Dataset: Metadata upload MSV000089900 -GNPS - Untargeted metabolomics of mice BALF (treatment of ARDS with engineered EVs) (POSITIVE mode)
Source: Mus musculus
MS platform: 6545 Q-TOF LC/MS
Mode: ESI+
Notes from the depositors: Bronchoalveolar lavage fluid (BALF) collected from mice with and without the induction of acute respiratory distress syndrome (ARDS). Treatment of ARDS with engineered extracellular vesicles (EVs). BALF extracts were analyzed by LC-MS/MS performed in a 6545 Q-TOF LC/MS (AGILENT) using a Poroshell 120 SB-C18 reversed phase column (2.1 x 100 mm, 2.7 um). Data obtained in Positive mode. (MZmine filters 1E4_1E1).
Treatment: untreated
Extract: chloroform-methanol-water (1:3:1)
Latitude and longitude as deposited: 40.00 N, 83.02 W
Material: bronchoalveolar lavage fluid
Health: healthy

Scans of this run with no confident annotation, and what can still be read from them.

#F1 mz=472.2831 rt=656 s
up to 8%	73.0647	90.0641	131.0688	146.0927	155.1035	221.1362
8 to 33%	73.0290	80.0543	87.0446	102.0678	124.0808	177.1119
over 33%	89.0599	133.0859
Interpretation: Formula: undetermined. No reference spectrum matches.

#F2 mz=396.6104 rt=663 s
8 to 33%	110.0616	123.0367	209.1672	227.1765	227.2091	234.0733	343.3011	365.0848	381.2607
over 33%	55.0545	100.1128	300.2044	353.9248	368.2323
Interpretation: Formula: undetermined. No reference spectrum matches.

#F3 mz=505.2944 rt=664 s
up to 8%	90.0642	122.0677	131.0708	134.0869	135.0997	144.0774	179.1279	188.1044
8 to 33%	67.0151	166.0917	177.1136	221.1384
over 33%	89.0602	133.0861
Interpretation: Formula: undetermined. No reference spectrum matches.

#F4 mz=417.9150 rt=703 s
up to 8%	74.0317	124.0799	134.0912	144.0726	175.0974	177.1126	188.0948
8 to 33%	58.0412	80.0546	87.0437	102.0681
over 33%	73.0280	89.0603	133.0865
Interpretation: Formula: undetermined. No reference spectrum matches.

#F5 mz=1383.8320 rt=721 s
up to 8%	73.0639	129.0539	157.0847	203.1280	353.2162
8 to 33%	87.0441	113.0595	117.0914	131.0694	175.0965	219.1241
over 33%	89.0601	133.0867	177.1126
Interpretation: Formula: undetermined. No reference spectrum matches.

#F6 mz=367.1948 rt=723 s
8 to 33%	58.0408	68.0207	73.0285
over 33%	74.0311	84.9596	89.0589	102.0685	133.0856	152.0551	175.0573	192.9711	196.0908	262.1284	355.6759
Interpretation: Formula: undetermined. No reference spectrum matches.

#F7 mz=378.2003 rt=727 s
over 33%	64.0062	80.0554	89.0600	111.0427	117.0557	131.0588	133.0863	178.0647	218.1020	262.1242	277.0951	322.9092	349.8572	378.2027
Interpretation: Formula: undetermined. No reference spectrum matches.

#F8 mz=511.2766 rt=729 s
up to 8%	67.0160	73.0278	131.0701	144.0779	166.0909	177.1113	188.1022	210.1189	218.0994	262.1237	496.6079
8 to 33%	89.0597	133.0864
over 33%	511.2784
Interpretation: Formula: undetermined. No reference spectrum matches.

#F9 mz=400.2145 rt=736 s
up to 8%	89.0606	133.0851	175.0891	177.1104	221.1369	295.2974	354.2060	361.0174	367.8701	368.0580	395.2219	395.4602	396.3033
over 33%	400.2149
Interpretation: Mass differences fit CH2O2 to 354.2060. Formula: undetermined. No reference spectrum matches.

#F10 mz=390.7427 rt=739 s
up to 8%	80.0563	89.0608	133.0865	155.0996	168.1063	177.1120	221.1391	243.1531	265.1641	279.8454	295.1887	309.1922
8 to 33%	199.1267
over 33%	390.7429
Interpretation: Formula: undetermined. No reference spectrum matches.

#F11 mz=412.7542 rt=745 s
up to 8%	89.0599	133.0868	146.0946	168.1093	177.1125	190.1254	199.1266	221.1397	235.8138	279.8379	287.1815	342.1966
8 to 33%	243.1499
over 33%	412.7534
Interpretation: Formula: undetermined. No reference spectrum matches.

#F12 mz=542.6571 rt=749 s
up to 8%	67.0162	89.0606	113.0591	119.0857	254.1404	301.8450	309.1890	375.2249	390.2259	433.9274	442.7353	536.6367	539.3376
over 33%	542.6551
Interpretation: Formula: undetermined. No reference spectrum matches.

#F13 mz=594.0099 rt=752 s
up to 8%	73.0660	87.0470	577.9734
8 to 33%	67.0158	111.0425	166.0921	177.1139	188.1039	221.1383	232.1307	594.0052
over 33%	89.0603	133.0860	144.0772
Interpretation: Formula: undetermined. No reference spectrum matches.

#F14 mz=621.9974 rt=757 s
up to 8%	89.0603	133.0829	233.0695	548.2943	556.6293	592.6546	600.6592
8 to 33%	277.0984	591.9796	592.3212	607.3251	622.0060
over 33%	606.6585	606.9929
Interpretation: Formula: undetermined. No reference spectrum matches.

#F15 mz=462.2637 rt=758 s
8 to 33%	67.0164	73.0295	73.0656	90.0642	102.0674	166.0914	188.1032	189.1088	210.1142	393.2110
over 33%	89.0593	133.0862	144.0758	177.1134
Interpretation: Formula: undetermined. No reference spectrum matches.

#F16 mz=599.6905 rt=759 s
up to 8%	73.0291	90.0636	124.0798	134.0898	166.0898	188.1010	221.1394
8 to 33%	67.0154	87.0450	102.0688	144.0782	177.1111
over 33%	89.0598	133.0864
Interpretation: Formula: undetermined. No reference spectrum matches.

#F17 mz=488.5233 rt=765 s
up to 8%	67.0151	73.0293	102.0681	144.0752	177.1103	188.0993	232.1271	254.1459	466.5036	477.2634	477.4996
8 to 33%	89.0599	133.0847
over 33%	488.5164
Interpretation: Formula: undetermined. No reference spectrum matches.

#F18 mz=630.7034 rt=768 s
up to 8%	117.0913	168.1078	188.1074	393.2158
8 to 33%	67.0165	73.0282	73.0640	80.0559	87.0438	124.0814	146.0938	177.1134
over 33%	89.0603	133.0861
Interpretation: Formula: undetermined. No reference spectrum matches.

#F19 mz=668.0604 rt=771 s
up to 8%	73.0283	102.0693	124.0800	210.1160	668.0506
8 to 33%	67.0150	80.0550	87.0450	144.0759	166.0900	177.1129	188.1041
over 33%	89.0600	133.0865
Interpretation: Formula: undetermined. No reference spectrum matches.

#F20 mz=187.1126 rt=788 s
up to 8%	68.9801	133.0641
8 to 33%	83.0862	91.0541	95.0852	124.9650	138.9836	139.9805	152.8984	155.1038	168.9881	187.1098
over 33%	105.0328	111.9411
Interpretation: Likely formula C13H14O ([M+H]+, ion C13H15O+).
Peaks: m/z 187.1098 C13H15O+ (precursor) | m/z 133.0641 C9H9O+ loss of C4H6 | m/z 105.0328 C7H5O+ loss of C6H10 | m/z 95.0852 C7H11+ loss of C6H4O | m/z 91.0541 C7H7+ loss of C6H8O | m/z 83.0862 C6H11+

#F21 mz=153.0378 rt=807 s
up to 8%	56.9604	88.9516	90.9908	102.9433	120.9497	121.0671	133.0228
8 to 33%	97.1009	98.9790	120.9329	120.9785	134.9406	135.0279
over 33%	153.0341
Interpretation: Mass differences fit H2O to 135.0279. Formula: undetermined. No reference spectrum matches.

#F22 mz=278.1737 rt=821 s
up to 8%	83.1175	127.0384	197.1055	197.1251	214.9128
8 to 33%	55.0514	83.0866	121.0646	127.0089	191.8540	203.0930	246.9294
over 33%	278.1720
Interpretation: Tentative composition C14H25NNaO3+. This ion alone may not settle the call.

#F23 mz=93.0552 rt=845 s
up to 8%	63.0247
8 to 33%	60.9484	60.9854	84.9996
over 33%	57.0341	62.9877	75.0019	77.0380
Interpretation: Likely formula C3H8O3 ([M+H]+, ion C3H9O3+). Much of the strong signal is not assigned to this ion.

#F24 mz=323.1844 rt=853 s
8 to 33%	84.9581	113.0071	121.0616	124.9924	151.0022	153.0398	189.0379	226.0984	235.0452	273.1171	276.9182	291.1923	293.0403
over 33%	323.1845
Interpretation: Formula: undetermined. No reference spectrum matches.

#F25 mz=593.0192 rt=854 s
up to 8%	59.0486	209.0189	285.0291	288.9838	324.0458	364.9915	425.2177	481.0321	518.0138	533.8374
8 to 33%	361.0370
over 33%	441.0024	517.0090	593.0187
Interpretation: Tentative composition C16H32Cl4NaO9P2+. This ion alone may not settle the call.

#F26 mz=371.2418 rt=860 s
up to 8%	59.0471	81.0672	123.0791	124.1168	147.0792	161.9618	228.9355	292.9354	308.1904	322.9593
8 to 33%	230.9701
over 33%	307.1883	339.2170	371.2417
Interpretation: Formula candidates: C20H35O6+ 0.10. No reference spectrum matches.

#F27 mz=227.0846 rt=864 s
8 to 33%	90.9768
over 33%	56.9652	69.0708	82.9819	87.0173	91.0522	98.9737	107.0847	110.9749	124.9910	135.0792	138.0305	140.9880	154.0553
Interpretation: Formula: undetermined. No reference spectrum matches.

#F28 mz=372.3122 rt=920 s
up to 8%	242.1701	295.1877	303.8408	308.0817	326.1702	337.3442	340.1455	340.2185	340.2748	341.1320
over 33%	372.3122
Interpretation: Tentative composition C21H42NO4+. A better scan would help confirm this.

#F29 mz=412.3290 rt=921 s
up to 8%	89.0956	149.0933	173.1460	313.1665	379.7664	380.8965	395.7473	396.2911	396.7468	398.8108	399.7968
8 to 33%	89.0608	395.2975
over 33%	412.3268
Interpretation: Formula: undetermined. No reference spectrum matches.
